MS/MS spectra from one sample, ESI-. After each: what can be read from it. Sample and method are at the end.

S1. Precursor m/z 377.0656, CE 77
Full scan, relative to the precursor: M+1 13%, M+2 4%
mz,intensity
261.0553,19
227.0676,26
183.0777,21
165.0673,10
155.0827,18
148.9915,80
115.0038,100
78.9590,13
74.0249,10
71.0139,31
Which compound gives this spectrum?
Tentative composition C13H17N2O9S-. RT = 7.7 min.
Peak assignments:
71.0139 = C3H3O2-
74.0249 = C2H4NO2-
115.0038 = C4H3O4-
148.9915 = C4H5O4S-
155.0827 = C7H11N2O2-
165.0673 = C8H9N2O2-
183.0777 = C8H11N2O3-
227.0676 = C9H11N2O5-
261.0553 = C9H13N2O5S-

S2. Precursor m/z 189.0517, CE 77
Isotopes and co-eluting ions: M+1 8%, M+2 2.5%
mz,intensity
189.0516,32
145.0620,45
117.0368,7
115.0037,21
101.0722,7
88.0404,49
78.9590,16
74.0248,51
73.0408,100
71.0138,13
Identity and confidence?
[M-H]- of C6H10N2O5; probably Glycyl-dl-aspartic acid, NCC(=O)NC(CC(=O)O)C(=O)O or a near isomer. Likely class: Carboxylic acids and derivatives. RT = 7.8 min.
Ranked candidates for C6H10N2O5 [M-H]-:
74% Glycyl-dl-aspartic acid, NCC(=O)NC(CC(=O)O)C(=O)O
26% other
Peak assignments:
71.0138 = C3H3O2-
73.0408 = C2H5N2O-
74.0248 = C2H4NO2-
88.0404 = C3H6NO2-
101.0722 = C4H9N2O- loss of C2O4
115.0037 = C4H3O4- loss of C2H6N2O
145.0620 = C5H9N2O3- loss of CO2
189.0516 = precursor

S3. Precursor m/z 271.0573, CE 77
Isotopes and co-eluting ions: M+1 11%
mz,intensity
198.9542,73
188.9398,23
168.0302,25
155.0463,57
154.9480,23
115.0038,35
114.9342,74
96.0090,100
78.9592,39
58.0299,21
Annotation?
Ion C10H11N2O7-, likely [M-H]- of C10H12N2O7; structure open. Some main peaks are unassigned, so the spectrum may be mixed. RT = 7.9 min

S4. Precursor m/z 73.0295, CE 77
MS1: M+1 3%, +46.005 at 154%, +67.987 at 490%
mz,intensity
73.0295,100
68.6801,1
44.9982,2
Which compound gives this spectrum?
Composition C3H5O2-; not identified further. A better scan would help confirm this. RT = 7.9 min.
Ranked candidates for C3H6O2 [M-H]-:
10% propionate, CCC(=O)O
4% Hydroxyacetone, CC(=O)CO
3% Methyl acetate, COC(C)=O
83% other
Peak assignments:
44.9982 = CHO2- loss of C2H4
73.0295 = precursor

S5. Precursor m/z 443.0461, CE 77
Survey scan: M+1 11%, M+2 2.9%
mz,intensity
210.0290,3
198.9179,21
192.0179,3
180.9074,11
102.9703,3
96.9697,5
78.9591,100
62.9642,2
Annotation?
Reads as inorganic or metal-containing ion. RT = 7.8 min

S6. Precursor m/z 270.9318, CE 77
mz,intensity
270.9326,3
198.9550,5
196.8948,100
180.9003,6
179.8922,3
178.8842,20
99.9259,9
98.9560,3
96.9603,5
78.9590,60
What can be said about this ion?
Reads as inorganic or metal-containing ion. RT = 7.7 min

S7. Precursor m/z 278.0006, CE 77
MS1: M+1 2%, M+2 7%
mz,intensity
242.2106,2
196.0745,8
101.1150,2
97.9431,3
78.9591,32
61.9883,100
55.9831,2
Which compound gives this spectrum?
Ranked ion formulas (unconfirmed): C7H9N3O5PS- (64% of fragment height). RT = 7.8 min

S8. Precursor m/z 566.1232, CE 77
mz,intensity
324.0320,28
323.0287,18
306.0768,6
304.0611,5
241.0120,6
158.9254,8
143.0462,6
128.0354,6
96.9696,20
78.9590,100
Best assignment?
Low-mass fragments fit 143.0462 C5H7N2O3-, 128.0354 C5H6NO3-. The spectrum may be mixed. RT = 7.9 min

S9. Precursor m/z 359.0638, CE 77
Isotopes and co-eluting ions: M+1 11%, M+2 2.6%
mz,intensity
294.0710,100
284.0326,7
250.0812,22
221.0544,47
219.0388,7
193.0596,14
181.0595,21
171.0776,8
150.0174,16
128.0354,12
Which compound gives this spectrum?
Low-mass fragments fit 171.0776 C7H11N2O3-, 128.0354 C5H6NO3-. RT = 7.9 min

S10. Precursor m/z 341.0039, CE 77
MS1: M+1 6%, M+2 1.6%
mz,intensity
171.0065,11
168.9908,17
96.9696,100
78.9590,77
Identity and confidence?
Ion C6H15O12P2-, likely [M-H]- of C6H16O12P2; structure open. RT = 7.7 min.
Ranked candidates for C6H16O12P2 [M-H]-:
14% 1,6-di-o-phosphono-mannitol, O=P(O)(O)OCC(O)C(O)C(O)C(O)COP(=O)(O)O
7% O=P(O)(O)OCC(O)C(O)C(O)C(O)C(O)P(=O)(O)O (in silico)
3% O=P(O)(O)OCC(O)C(O)C(O)(CO)COP(=O)(O)O (in silico)
76% other
Peak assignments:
78.9590 = O3P-
96.9696 = H2O4P-
168.9908 = C3H6O6P-
171.0065 = C3H8O6P-

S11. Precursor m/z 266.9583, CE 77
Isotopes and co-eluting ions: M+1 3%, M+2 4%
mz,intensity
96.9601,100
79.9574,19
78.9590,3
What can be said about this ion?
Reads as inorganic or metal-containing ion. RT = 7.7 min

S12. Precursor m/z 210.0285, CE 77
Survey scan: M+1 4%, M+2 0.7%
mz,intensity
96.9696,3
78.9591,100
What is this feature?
Likely Phosphocreatine, CN(CC(=O)O)C(=N)NP(=O)(O)O (C4H10N3O5P, [M-H]-). Likely class: Carboxylic acids and derivatives. RT = 7.8 min.
Ranked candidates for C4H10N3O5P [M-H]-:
75% Phosphocreatine, CN(CC(=O)O)C(=N)NP(=O)(O)O
25% other
Peak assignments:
78.9591 = O3P- metaphosphate

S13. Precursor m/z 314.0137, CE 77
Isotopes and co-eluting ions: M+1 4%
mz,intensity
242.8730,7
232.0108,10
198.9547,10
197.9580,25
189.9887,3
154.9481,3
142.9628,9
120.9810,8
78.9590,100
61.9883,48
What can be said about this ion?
Reads as inorganic or metal-containing ion. RT = 7.9 min

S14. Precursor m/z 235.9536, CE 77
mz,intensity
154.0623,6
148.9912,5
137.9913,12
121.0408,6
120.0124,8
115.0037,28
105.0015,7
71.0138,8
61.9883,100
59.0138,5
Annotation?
Unknown. RT = 7.9 min

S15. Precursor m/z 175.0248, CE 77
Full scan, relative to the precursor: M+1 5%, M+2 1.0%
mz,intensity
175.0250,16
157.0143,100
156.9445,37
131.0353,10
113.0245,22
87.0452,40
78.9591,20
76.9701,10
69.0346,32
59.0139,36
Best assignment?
Tentatively Tricarballylic acid, O=C(O)CC(CC(=O)O)C(=O)O (C6H8O6, [M-H]-). Likely class: Carboxylic acids and derivatives. RT = 7.9 min.
Ranked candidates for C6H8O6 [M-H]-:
64% Tricarballylic acid, O=C(O)CC(CC(=O)O)C(=O)O
5% 3-(3-carboxypropyl)dioxirane-3-carboxylic acid, O=C(O)CCCC1(C(=O)O)OO1
4% 3-(1-carboxypropan-2-yl)dioxirane-3-carboxylic acid, CC(CC(=O)O)C1(C(=O)O)OO1
3% propane-1,1,3-tricarboxylic acid, O=C(O)CCC(C(=O)O)C(=O)O (in silico)
24% other
Peak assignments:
59.0139 = C2H3O2-
69.0346 = C4H5O-
87.0452 = C4H7O2- loss of C2O4
113.0245 = C5H5O3- loss of CH2O3
131.0353 = C5H7O4- loss of CO2
157.0143 = C6H5O5- loss of H2O
175.0250 = precursor

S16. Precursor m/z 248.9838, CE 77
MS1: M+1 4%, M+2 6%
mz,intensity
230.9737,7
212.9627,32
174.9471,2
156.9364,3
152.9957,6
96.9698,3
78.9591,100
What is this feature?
Reads as inorganic or metal-containing ion. RT = 7.7 min

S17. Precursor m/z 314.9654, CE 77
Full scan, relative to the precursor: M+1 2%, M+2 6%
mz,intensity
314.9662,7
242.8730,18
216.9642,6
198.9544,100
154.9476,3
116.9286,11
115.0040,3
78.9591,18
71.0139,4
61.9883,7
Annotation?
Reads as inorganic or metal-containing ion. RT = 7.9 min

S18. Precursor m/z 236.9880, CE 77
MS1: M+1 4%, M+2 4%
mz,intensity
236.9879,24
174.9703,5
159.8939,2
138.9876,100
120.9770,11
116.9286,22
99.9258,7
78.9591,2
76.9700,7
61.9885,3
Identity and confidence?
Reads as inorganic or metal-containing ion. RT = 7.7 min

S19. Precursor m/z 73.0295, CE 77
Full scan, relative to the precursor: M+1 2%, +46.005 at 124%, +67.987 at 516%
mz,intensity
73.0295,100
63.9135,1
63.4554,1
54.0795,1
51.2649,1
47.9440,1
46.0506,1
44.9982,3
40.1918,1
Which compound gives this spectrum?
Composition C3H5O2-; not identified further. RT = 7.8 min

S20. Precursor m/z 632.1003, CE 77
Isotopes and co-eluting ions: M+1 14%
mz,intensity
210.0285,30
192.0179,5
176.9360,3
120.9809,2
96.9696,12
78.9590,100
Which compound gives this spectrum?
Reads as inorganic or metal-containing ion. RT = 7.9 min

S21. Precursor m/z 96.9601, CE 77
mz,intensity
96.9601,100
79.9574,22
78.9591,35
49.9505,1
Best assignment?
Reads as inorganic or metal-containing ion. A better scan would help confirm this. The spectrum may be mixed. RT = 7.9 min

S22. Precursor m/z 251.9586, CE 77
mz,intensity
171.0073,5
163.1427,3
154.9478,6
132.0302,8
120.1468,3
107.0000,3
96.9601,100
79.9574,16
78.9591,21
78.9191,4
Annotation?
Reads as inorganic or metal-containing ion. RT = 7.7 min

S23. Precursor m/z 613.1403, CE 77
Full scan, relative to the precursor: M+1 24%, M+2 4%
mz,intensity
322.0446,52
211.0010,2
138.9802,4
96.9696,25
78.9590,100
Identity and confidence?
Likely CMP-N-acetyl-beta-neuraminate, CC(=O)NC1C(O)CC(OP(=O)(O)OCC2OC(n3ccc(N)nc3=O)C(O)C2O)(C(=O)O)OC1C(O)C(O)CO (C20H31N4O16P, [M-H]-). Likely class: Pyrimidine nucleotides. RT = 7.8 min.
Ranked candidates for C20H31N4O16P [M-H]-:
76% CMP-N-acetyl-beta-neuraminate, CC(=O)NC1C(O)CC(OP(=O)(O)OCC2OC(n3ccc(N)nc3=O)C(O)C2O)(C(=O)O)OC1C(O)C(O)CO
24% other
Peak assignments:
78.9590 = O3P- metaphosphate
96.9696 = H2O4P- dihydrogen phosphate
322.0446 = C9H13N3O8P- from *OP(=O)(O)OCC1OC(n2ccc(N)nc2=O)C(O)C1O

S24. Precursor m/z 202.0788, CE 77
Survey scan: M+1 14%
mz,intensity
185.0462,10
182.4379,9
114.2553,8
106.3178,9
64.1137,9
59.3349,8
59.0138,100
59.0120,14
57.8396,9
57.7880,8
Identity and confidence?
Composition C12H13NP-; not identified further. May be an in-source fragment. Some main peaks are unassigned, so the spectrum may be mixed. RT = 7.8 min

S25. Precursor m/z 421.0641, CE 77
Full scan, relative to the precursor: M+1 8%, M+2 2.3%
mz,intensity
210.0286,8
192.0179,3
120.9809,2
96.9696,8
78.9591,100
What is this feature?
Reads as inorganic or metal-containing ion. RT = 7.8 min

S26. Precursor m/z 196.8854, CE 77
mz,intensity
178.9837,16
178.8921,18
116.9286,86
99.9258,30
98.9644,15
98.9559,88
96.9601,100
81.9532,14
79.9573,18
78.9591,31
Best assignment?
Reads as inorganic or metal-containing ion. The spectrum may be mixed. RT = 7.7 min

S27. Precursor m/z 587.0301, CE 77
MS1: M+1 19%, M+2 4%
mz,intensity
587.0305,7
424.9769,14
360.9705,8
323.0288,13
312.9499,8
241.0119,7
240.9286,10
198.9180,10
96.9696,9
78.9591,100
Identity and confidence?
[M+Na-2H]- of C15H24N2O17P2; probably Uridine diphosphate glucose, O=c1nc(O)ccn1C1OC(COP(=O)(O)OP(=O)(O)OC2OC(CO)C(O)C(O)C2O)C(O)C1O or a near isomer. Likely class: Pyrimidine nucleotides. This ion alone may not settle the call. RT = 7.9 min.
Peak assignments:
78.9591 = O3P-
96.9696 = H2O4P-
240.9286 = C2H4NaO8P2-
360.9705 = C6H12NaO12P2-
424.9769 = C9H12N2NaO12P2-
587.0305 = precursor

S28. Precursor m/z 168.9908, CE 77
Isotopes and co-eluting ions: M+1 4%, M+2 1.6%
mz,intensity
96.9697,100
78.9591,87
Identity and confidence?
Tentatively Glyceraldehyde 3-phosphate, O=CC(O)COP(=O)(O)O (C3H7O6P, [M-H]-). RT = 7.7 min.
Ranked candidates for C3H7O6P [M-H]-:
61% Glyceraldehyde 3-phosphate, O=CC(O)COP(=O)(O)O
39% other
Peak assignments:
78.9591 = O3P- loss of C3H6O3
96.9697 = H2O4P- loss of C3H4O2

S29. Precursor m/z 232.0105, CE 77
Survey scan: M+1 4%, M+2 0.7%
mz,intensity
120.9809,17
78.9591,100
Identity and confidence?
Likely Phosphocreatine, CN(CC(=O)O)C(=N)NP(=O)(O)O (C4H10N3O5P, [M+Na-2H]-). Likely class: Carboxylic acids and derivatives. This ion alone may not settle the call. RT = 7.8 min.
Peak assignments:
78.9591 = O3P- metaphosphate

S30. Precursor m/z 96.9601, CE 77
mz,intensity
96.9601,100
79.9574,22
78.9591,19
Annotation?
Reads as inorganic or metal-containing ion. A better scan would help confirm this. RT = 7.7 min

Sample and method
Species: Mus musculus
Mass spectrometer: Thermo orbitrap exploris 240
Treatment: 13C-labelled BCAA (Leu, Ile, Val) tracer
Genotype: MBC knockout
Time: 2 h
Material: differentiated brown adipocytes
Sample: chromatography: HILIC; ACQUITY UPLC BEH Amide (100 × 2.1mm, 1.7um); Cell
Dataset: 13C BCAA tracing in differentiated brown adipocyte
